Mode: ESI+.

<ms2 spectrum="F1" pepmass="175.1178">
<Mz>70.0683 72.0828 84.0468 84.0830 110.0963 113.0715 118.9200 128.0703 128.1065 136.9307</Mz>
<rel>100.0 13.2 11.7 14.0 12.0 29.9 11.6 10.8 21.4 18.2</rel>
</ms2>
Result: Ion formula C6H15N4O2+; adduct and structure open. This scan alone may not settle the call. Much of the strong signal is not assigned to this ion. tR 16 s.

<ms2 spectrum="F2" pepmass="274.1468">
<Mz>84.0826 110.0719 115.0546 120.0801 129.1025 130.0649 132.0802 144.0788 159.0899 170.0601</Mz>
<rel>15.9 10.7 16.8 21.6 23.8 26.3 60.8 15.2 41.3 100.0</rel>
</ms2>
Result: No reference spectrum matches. No formula scored well. tR 155 s.

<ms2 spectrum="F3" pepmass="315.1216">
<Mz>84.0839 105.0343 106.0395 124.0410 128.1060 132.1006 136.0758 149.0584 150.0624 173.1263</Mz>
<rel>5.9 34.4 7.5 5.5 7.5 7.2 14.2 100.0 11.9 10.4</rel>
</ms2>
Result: [M+H]+ of C18H18O5, probably Diethylene glycol dibenzoate, O=C(OCCOCCOC(=O)c1ccccc1)c1ccccc1. tR 62 s.
Chance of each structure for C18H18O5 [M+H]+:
  Diethylene glycol dibenzoate, O=C(OCCOCCOC(=O)c1ccccc1)c1ccccc1, p=0.78
  none of these, p=0.22

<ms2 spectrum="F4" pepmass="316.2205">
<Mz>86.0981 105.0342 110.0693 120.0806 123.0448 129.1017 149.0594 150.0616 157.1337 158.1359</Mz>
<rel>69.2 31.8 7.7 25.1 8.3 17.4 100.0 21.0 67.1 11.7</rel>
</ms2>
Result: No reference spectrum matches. No formula scored well. tR 179 s.

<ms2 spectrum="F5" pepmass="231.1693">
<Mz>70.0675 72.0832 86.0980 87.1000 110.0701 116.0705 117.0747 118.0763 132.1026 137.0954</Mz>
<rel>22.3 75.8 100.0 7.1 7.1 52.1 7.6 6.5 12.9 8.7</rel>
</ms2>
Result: Ion formula C11H23N2O3+; adduct and structure open. This scan alone may not settle the call. Much of the strong signal is not assigned to this ion. tR 58 s.

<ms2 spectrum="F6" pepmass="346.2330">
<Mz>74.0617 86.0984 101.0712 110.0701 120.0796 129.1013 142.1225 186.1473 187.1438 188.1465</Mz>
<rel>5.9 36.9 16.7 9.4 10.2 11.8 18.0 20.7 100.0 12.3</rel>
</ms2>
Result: [M+H]+ of C16H31N3O5; a weak lead is Thr-Leu-Ile, CCC(C)C(NC(=O)C(CC(C)C)NC(=O)C(N)C(C)O)C(=O)O or something close to it. Likely class: Polypeptides. tR 178 s.
Chance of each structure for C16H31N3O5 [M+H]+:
  Thr-Ile-Leu, CCC(C)C(NC(=O)C(N)C(C)O)C(=O)NC(CC(C)C)C(=O)O, p=0.10
  Thr-Ile-Ile, CCC(C)C(NC(=O)C(NC(=O)C(N)C(C)O)C(C)CC)C(=O)O, p=0.08
  Thr-Leu-Ile, CCC(C)C(NC(=O)C(CC(C)C)NC(=O)C(N)C(C)O)C(=O)O, p=0.05
  Thr-Leu-Leu, CC(C)CC(NC(=O)C(CC(C)C)NC(=O)C(N)C(C)O)C(=O)O, p=0.04
  none of these, p=0.73

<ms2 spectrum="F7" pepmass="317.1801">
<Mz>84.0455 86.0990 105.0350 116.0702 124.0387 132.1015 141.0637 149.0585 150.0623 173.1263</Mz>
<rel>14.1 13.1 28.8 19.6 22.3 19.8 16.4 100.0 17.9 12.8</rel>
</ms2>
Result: Tentative composition C13H25N4O5+. This spectrum alone may not be enough to confirm it. tR 46 s.
Chance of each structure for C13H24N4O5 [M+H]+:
  Gln-Ala-Val, CC(NC(=O)C(N)CCC(N)=O)C(=O)NC(C(=O)O)C(C)C, p=0.30
  none of these, p=0.70

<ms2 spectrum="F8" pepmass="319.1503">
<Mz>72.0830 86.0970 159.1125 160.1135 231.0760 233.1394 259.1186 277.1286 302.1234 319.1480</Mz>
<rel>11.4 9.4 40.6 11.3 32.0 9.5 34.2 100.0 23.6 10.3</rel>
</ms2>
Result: Tentative composition C14H19N6O3+. This scan alone may not settle the call. tR 142 s.

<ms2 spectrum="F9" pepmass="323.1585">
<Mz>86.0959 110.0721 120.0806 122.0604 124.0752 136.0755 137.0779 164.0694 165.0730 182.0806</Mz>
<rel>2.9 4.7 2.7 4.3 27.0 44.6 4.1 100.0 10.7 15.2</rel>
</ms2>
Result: Tentative composition C16H23N2O5+. tR 195 s.

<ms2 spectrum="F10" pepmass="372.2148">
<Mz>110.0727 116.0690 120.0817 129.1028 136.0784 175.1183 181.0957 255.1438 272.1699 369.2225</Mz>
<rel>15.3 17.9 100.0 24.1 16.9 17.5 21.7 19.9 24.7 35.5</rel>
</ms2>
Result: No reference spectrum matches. No formula scored well. Fragments with one fitting formula: 129.1028 C6H13N2O+. tR 157 s.

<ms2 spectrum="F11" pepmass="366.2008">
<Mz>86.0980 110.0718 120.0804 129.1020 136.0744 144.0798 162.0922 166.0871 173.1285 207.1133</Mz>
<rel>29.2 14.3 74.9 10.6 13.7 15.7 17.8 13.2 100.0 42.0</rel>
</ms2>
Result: Peaks explained: 207.1133 C11H15N2O2+, 173.1285 C8H17N2O2+, 120.0804 C8H10N+. [M+H]+ of C18H27N3O5; a weak lead is Leu-Ser-Phe, CC(C)CC(N)C(=O)NC(CO)C(=O)NC(Cc1ccccc1)C(=O)O or something close to it. tR 199 s.

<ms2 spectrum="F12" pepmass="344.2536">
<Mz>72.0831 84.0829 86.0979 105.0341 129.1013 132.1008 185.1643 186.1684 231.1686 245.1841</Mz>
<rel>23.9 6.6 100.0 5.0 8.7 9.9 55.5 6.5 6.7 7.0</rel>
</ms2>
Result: Ion formula C17H34N3O4+; adduct and structure open. This scan alone may not settle the call. tR 194 s.

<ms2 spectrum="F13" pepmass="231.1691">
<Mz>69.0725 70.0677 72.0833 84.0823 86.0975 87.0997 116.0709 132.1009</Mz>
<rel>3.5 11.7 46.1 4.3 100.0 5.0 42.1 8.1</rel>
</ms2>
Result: Ion formula C11H23N2O3+; adduct and structure open. This scan alone may not settle the call. tR 56 s.

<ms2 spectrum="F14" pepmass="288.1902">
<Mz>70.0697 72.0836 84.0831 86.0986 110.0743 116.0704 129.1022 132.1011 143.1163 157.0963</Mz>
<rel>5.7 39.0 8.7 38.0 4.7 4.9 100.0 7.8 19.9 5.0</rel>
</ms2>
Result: Likely formula C13H25N3O4 ([M+H]+, ion C13H26N3O4+). This scan alone may not settle the call. tR 151 s.
Chance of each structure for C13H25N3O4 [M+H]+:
  Gly-Ile-Val, CCC(C)C(NC(=O)CN)C(=O)NC(C(=O)O)C(C)C, p=0.07
  Gly-Val-Ile, CCC(C)C(NC(=O)C(NC(=O)CN)C(C)C)C(=O)O, p=0.05
  none of these, p=0.88

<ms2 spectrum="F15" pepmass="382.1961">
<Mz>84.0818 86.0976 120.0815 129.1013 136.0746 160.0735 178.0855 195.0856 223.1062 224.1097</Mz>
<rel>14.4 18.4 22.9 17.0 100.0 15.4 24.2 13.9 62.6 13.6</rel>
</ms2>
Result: Assigned ions: 223.1062 C11H15N2O3+, 178.0855 C10H12NO2+, 136.0746 C8H10NO+. Likely formula C18H27N3O6 ([M+H]+, ion C18H28N3O6+). tR 169 s.
Chance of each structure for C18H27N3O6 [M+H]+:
  Ser-Tyr-Leu, CC(C)CC(NC(=O)C(Cc1ccc(O)cc1)NC(=O)C(N)CO)C(=O)O, p=0.08
  Ser-Tyr-Ile, CCC(C)C(NC(=O)C(Cc1ccc(O)cc1)NC(=O)C(N)CO)C(=O)O, p=0.07
  Tyr-Ser-Leu, CC(C)CC(NC(=O)C(CO)NC(=O)C(N)Cc1ccc(O)cc1)C(=O)O, p=0.03
  none of these, p=0.82

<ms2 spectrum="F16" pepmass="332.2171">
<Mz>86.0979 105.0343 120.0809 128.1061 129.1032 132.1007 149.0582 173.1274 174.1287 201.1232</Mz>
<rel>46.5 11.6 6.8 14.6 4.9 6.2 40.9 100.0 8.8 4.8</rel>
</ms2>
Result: Peaks explained: 173.1274 C8H17N2O2+, 128.1061 C7H14NO+. [M+H]+ of C15H29N3O5; a weak lead is Ser-Ile-Leu, CCC(C)C(NC(=O)C(N)CO)C(=O)NC(CC(C)C)C(=O)O or something close to it. Likely class: Carboxylic acids and derivatives. tR 186 s.
Chance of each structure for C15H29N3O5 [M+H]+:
  Ser-Ile-Ile, CCC(C)C(NC(=O)C(NC(=O)C(N)CO)C(C)CC)C(=O)O, p=0.16
  Ser-Ile-Leu, CCC(C)C(NC(=O)C(N)CO)C(=O)NC(CC(C)C)C(=O)O, p=0.10
  Ser-Leu-Leu, CC(C)CC(NC(=O)C(CC(C)C)NC(=O)C(N)CO)C(=O)O, p=0.04
  Ser-Leu-Ile, CCC(C)C(NC(=O)C(CC(C)C)NC(=O)C(N)CO)C(=O)O, p=0.04
  none of these, p=0.66

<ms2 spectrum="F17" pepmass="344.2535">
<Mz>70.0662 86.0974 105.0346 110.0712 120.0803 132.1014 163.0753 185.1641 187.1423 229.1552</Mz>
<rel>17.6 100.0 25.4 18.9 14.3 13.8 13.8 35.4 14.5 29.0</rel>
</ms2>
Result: Ion formula C17H34N3O4+; adduct and structure open. This scan alone may not settle the call. tR 191 s.

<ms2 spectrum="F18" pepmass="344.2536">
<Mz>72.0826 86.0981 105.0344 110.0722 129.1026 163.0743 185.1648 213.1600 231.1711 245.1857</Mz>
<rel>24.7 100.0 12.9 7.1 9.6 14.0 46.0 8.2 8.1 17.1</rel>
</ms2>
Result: Peaks explained: 245.1857 C12H25N2O3+, 213.1600 C11H21N2O2+, 185.1648 C10H21N2O+, 163.0743 C10H11O2+, 129.1026 C6H13N2O+. Likely formula C17H33N3O4 ([M+H]+, ion C17H34N3O4+). Much of the strong signal is not assigned to this ion. tR 196 s.

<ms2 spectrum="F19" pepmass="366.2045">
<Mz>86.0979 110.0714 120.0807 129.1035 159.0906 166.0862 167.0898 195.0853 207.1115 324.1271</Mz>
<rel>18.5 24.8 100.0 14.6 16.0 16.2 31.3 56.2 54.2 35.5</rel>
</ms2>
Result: Fragments: 166.0862 C9H12NO2+, 120.0807 C8H10N+. Tentative composition C23H28NO3+. Much of the strong signal is not assigned to this ion. tR 191 s.

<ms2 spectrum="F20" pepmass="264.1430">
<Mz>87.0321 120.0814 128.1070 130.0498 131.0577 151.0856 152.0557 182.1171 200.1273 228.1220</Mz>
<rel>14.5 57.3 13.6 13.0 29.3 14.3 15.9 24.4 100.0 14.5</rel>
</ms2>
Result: Tentative composition C11H22NO6+. tR 27 s.

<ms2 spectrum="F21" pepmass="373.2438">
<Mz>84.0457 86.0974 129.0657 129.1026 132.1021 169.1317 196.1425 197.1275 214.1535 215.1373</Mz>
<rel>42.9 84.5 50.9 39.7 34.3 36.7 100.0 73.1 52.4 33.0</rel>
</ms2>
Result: Ion formula C17H33N4O5+; adduct and structure open. tR 175 s.

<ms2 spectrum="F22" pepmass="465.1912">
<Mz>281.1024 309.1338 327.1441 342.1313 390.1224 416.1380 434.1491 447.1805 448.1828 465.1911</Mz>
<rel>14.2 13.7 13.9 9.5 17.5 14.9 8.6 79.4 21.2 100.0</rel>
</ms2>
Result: Peaks explained: 447.1805 C20H27N6O4S+, 434.1491 C19H24N5O5S+, 416.1380 C19H22N5O4S+, 390.1224 C17H20N5O4S+. Tentative composition C20H29N6O5S+. Likely class: Benzene and substituted derivatives. tR 201 s.

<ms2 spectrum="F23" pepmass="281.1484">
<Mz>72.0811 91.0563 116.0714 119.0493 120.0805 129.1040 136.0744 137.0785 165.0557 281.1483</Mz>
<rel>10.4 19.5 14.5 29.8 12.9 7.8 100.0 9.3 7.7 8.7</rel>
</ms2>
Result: Likely formula C14H20N2O4 ([M+H]+, ion C14H21N2O4+). Likely class: Carboxylic acids and derivatives. This scan alone may not settle the call. tR 40 s.
Chance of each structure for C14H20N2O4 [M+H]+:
  Tyrosyl-Valine, CC(C)C(NC(=O)C(N)Cc1ccc(O)cc1)C(=O)O, p=0.09
  CCCC(NC(=O)C(N)Cc1ccc(O)cc1)C(=O)O (in silico), p=0.03
  none of these, p=0.88

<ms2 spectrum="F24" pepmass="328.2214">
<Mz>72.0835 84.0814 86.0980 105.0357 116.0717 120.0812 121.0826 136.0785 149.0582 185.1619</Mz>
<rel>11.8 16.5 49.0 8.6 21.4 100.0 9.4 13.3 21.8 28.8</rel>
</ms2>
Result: [M+H]+ of C16H29N3O4; a weak lead is Leu-Val-Pro, CC(C)CC(N)C(=O)NC(C(=O)N1CCCC1C(=O)O)C(C)C or something close to it. Likely class: Carboxylic acids and derivatives. This scan alone may not settle the call. tR 145 s.
Chance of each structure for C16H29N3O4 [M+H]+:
  Ile-Val-Pro, CCC(C)C(N)C(=O)NC(C(=O)N1CCCC1C(=O)O)C(C)C, p=0.09
  Val-Ile-Pro, CCC(C)C(NC(=O)C(N)C(C)C)C(=O)N1CCCC1C(=O)O, p=0.07
  Leu-Val-Pro, CC(C)CC(N)C(=O)NC(C(=O)N1CCCC1C(=O)O)C(C)C, p=0.05
  Val-Leu-Pro, CC(C)CC(NC(=O)C(N)C(C)C)C(=O)N1CCCC1C(=O)O, p=0.03
  none of these, p=0.76

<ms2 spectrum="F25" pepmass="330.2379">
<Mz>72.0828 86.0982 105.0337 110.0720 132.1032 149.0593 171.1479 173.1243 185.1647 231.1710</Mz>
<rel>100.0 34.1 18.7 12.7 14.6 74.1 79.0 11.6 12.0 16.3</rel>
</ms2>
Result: Fragments: 171.1479 C9H19N2O+, 149.0593 C9H9O2+. Ion formula C16H32N3O4+; adduct and structure open. tR 176 s.

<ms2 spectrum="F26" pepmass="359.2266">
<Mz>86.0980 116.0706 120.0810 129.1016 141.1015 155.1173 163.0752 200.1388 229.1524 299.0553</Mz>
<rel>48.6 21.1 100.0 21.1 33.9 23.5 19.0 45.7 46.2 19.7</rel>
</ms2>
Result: Tentative composition C16H31N4O5+. tR 175 s.

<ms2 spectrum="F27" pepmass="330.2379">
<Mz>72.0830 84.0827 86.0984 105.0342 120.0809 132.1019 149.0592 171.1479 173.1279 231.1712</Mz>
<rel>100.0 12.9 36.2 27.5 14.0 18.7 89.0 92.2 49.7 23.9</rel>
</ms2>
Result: Likely formula C16H31N3O4 ([M+H]+, ion C16H32N3O4+). This scan alone may not settle the call. tR 174 s.
Chance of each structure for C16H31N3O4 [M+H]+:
  Val-Val-Ile, CCC(C)C(NC(=O)C(NC(=O)C(N)C(C)C)C(C)C)C(=O)O, p=0.06
  Val-Val-Leu, CC(C)CC(NC(=O)C(NC(=O)C(N)C(C)C)C(C)C)C(=O)O, p=0.04
  none of these, p=0.90

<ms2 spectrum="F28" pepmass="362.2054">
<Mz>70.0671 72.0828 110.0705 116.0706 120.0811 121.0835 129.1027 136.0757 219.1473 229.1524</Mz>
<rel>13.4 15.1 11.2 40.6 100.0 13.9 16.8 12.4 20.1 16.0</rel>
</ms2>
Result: Assigned ions: 219.1473 C13H19N2O+, 120.0811 C8H10N+, 116.0706 C5H10NO2+. Tentative composition C19H28N3O4+. Likely class: Carboxylic acids and derivatives. tR 175 s.
Chance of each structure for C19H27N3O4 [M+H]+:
  Val-Phe-Pro, CC(C)C(N)C(=O)NC(Cc1ccccc1)C(=O)N1CCCC1C(=O)O, p=0.18
  Phe-Val-Pro, CC(C)C(NC(=O)C(N)Cc1ccccc1)C(=O)N1CCCC1C(=O)O, p=0.09
  CCCC(N)C(=O)NC(Cc1ccccc1)C(=O)N1CCCC1C(=O)O (in silico), p=0.06
  none of these, p=0.67

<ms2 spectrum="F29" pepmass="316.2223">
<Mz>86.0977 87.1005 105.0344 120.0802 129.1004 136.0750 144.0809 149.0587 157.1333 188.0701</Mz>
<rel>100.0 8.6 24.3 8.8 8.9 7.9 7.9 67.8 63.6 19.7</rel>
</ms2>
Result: Main product ions: 157.1333 C8H17N2O+, 149.0587 C9H9O2+, 136.0750 C8H10NO+, 120.0802 C8H10N+. Likely formula C15H29N3O4 ([M+H]+, ion C15H30N3O4+). tR 181 s.

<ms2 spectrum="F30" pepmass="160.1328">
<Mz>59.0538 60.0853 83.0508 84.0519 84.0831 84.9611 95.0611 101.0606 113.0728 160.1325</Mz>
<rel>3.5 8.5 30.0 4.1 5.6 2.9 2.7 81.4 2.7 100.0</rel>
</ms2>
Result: Ion formula C8H18NO2+; adduct and structure open. This scan alone may not settle the call. tR 15 s.

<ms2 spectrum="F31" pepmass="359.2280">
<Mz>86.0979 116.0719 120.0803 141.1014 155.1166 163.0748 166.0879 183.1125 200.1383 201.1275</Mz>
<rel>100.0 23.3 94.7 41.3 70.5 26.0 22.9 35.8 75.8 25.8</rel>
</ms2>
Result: Fragment formulas: 200.1383 C9H18N3O2+, 155.1166 C8H15N2O+, 141.1014 C7H13N2O+, 120.0803 C8H10N+. Ion formula C16H31N4O5+; adduct and structure open. Likely class: Polypeptides. tR 181 s.

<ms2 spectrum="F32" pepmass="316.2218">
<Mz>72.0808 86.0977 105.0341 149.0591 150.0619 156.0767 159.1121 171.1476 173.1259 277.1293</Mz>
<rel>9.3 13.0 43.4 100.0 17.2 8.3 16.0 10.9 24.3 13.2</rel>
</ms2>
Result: Tentative composition C15H30N3O4+. This spectrum alone may not be enough to confirm it. tR 139 s.

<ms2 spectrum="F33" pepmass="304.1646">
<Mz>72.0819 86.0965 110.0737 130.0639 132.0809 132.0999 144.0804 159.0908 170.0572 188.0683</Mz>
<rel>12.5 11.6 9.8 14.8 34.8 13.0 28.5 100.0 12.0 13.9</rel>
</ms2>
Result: Fragments: 159.0908 C10H11N2+, 144.0804 C10H10N+, 132.0809 C9H10N+. [M+H]+ of C16H21N3O3; probably tryptophylvaline, CC(C)C(NC(=O)C(N)Cc1c[nH]c2ccccc12)C(=O)O or a near isomer. Likely class: Carboxylic acids and derivatives. tR 162 s.
Chance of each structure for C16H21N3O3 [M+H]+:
  tryptophylvaline, CC(C)C(NC(=O)C(N)Cc1c[nH]c2ccccc12)C(=O)O, p=0.71
  none of these, p=0.29

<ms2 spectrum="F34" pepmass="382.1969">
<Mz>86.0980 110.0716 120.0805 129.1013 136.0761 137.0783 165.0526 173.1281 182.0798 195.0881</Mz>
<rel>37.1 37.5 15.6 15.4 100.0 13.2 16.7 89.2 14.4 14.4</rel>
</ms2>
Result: [M+H]+ of C18H27N3O6; a weak lead is Leu-Tyr-Ser, CC(C)CC(N)C(=O)NC(Cc1ccc(O)cc1)C(=O)NC(CO)C(=O)O or something close to it. tR 159 s.

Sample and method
Sample origin: Homo sapiens
Instrument: maXis
Preparation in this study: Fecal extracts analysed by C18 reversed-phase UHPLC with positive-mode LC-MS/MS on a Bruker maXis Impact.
Material: feces
Time: post supplementation
Treatment: ketone supplementation with ketogenic diet
Method: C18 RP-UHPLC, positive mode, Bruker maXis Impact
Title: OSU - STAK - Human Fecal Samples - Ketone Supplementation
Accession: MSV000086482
